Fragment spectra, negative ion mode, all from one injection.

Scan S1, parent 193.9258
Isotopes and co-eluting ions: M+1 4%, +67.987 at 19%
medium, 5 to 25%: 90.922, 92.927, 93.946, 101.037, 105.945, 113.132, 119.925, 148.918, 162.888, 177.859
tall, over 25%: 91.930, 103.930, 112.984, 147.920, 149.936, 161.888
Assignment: Reads as inorganic or metal-containing ion. Observed at 1751 s. CE 21.5.

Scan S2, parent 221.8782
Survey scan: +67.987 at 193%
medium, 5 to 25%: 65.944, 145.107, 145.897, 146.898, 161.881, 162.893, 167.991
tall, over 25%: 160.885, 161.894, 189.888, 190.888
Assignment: Reads as inorganic or metal-containing ion. Observed at 1750 s. CE 21.5.

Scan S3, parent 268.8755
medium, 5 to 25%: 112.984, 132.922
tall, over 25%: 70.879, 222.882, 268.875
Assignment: Reads as inorganic or metal-containing ion. Observed at 1747 s. CE 21.5.

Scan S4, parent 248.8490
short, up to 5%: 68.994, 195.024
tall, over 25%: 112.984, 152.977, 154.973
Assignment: Reads as inorganic or metal-containing ion. The spectrum may be mixed. Observed at 1748 s. CE 21.5.

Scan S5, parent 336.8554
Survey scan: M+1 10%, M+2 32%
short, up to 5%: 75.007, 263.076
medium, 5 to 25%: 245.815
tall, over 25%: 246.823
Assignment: Reads as inorganic or metal-containing ion. Observed at 1748 s. CE 21.5.

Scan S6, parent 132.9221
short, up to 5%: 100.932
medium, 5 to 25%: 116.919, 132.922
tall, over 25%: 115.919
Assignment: Reads as inorganic or metal-containing ion. A better scan would help confirm this. Observed at 1746 s. CE 21.5.

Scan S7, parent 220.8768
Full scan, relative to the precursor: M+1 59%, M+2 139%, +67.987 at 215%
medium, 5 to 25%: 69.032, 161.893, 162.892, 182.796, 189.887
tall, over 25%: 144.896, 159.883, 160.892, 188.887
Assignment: Reads as inorganic or metal-containing ion. Observed at 1745 s. CE 21.5.

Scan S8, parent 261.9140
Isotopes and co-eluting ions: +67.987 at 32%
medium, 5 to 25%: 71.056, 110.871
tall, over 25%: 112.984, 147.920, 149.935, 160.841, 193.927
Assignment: Reads as inorganic or metal-containing ion. Observed at 1747 s. CE 21.5.

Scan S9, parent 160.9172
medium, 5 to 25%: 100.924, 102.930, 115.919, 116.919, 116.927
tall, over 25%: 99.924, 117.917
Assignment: Reads as inorganic or metal-containing ion. The spectrum may be mixed. Observed at 1745 s. CE 21.5.

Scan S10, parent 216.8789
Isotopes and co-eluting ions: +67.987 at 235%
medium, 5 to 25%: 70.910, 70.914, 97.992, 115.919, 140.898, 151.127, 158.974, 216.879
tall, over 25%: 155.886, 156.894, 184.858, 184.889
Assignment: Reads as inorganic or metal-containing ion. Observed at 1745 s. CE 21.5.

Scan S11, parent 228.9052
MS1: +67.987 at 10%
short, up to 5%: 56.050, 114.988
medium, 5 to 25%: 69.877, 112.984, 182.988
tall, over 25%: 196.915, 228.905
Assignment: Reads as inorganic or metal-containing ion. Observed at 1744 s. CE 21.5.

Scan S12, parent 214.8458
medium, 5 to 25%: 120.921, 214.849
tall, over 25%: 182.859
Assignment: Reads as inorganic or metal-containing ion. A better scan would help confirm this. The spectrum may be mixed. Observed at 1748 s. CE 21.5.

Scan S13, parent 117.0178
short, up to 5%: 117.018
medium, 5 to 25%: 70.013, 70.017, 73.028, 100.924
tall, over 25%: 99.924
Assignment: Reads as inorganic or metal-containing ion. The spectrum may be mixed. Observed at 1747 s. CE 21.5.

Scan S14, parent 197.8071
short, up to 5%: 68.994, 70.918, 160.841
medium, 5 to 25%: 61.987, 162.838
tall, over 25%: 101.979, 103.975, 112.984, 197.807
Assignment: Reads as inorganic or metal-containing ion. The spectrum may be mixed. Observed at 1749 s. CE 21.5.

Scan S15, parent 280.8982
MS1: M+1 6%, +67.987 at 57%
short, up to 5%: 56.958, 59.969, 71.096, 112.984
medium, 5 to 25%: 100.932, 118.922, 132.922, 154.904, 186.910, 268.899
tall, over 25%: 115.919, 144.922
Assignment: Reads as inorganic or metal-containing ion. Observed at 1747 s. CE 21.5.

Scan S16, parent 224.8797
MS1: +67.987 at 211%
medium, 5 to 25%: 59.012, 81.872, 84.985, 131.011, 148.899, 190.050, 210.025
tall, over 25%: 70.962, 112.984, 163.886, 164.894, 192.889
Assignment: Reads as inorganic or metal-containing ion. Observed at 1745 s. CE 21.5.

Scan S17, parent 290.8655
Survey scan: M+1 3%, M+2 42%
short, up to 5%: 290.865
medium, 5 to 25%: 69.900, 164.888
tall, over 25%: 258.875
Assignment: Reads as inorganic or metal-containing ion. A better scan would help confirm this. Observed at 1747 s. CE 21.5.

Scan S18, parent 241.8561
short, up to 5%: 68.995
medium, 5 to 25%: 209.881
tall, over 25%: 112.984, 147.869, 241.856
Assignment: Reads as inorganic or metal-containing ion. A better scan would help confirm this. Observed at 1749 s. CE 21.5.

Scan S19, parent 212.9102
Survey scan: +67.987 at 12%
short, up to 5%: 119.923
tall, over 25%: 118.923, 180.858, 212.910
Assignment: Reads as inorganic or metal-containing ion. Observed at 1746 s. CE 21.5.

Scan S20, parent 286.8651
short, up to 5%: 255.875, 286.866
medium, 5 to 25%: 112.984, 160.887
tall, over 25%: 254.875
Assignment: Reads as inorganic or metal-containing ion. A better scan would help confirm this. Observed at 1749 s. CE 21.5.

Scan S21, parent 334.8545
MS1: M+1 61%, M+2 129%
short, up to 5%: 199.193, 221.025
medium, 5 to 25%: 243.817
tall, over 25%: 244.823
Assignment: Reads as inorganic or metal-containing ion. A better scan would help confirm this. Observed at 1748 s. CE 21.5.

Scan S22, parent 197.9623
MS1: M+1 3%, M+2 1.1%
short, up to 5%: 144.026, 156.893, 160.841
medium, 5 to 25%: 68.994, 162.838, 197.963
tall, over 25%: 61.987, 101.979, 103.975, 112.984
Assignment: Reads as inorganic or metal-containing ion. Observed at 1750 s. CE 21.5.

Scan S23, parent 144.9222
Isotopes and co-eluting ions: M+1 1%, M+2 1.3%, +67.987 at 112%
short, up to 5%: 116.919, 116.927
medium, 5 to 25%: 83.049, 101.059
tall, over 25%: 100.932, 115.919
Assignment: Reads as inorganic or metal-containing ion. Observed at 1744 s. CE 21.5.

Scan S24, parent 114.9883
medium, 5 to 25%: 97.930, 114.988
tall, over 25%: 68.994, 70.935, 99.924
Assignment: Reads as inorganic or metal-containing ion. A better scan would help confirm this. The spectrum may be mixed. Observed at 1746 s. CE 21.5.

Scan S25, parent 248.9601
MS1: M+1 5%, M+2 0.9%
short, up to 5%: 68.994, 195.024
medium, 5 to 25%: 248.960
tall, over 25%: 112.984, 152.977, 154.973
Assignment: Reads as inorganic or metal-containing ion. Observed at 1746 s. CE 21.5.

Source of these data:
Source: Solanum lycopersicum
MS platform: Thermo Q Exactive Plus Orbitrap
Run details: extract: isopropanol/chloroform/methanol lipid extraction; method: C30 reversed phase, negative mode; material: roots; treatment: hypoxia (48 h waterlogging); strain: Moneymaker; chromatography: Reversed phase; Thermo Accucore C30 (150 x 2.1mm,2.6um)
Title: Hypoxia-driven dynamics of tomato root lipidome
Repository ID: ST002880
